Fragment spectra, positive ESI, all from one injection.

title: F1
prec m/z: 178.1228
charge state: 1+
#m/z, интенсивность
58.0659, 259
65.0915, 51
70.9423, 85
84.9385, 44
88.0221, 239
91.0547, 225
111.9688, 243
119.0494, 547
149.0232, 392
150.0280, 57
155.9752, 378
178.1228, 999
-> Ion formula C11H16NO+; adduct and structure open. This scan alone may not settle the call. Retention time: 2.4 min.

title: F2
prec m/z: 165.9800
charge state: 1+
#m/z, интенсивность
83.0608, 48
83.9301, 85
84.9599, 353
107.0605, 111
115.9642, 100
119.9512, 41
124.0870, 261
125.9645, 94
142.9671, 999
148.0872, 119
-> Likely inorganic or metal-containing ion. This scan alone may not settle the call. Retention time: 2.4 min.

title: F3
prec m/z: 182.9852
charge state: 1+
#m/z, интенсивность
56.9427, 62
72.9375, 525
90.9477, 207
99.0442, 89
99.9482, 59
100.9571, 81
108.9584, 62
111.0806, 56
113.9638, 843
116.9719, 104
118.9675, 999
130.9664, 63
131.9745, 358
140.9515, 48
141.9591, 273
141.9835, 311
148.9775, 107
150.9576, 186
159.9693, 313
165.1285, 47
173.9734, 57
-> Likely inorganic or metal-containing ion. Retention time: 2.3 min.

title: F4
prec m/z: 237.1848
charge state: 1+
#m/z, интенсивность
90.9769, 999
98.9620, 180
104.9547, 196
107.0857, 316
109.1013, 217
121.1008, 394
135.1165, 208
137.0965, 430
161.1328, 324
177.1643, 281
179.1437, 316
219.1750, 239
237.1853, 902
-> C15H25O2+; most likely C15H24O2 as [M+H]+. No structure assigned. Retention time: 2.4 min.
Chance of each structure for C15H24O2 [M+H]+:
Isoacoron, CC1CCC2(CC1=O)C(C)CC(=O)C2C(C)C (0.32)
CC(=O)CCC=C(C)CC1CC(C)(C)CC1=O (0.03)
other (0.65)
Peak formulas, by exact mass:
107.0857 C8H11+
109.1013 C8H13+
121.1008 C9H13+
135.1165 C10H15+
137.0965 C9H13O+
161.1328 C12H17+ (C3H8O2 lost)
177.1643 C13H21+ (C2H4O2 lost)
179.1437 C12H19O+ (C3H6O lost)
219.1750 C15H23O+ (H2O lost)
237.1853 C15H25O2+ (precursor)

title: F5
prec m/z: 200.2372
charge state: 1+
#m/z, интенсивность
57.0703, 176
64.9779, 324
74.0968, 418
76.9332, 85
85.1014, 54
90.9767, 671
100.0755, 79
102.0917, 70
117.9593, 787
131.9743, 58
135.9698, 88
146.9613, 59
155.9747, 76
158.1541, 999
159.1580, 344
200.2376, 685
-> Ion formula C13H30N+; adduct and structure open. Much of the strong signal is not assigned to this ion. Retention time: 2.3 min.

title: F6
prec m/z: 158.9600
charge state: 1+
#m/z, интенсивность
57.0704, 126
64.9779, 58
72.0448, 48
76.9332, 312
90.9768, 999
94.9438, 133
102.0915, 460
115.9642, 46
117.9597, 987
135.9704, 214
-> Likely inorganic or metal-containing ion. Retention time: 2.4 min.

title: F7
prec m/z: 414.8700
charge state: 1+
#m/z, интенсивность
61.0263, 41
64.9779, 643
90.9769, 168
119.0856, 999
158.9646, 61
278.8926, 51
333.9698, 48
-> Likely inorganic or metal-containing ion. Retention time: 2.4 min.

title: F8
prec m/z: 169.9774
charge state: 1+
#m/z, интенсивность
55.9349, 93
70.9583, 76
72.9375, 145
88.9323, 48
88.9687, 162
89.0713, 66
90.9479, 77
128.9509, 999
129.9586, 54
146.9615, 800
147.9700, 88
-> Likely inorganic or metal-containing ion. Retention time: 2.4 min.

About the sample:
Mass spectrometer: Q Exactive
This injection: run type: blank
Project: ONR Primary - Rat - fecal
Keywords: ONR, Stool, metabolomics, sleep, GNPS
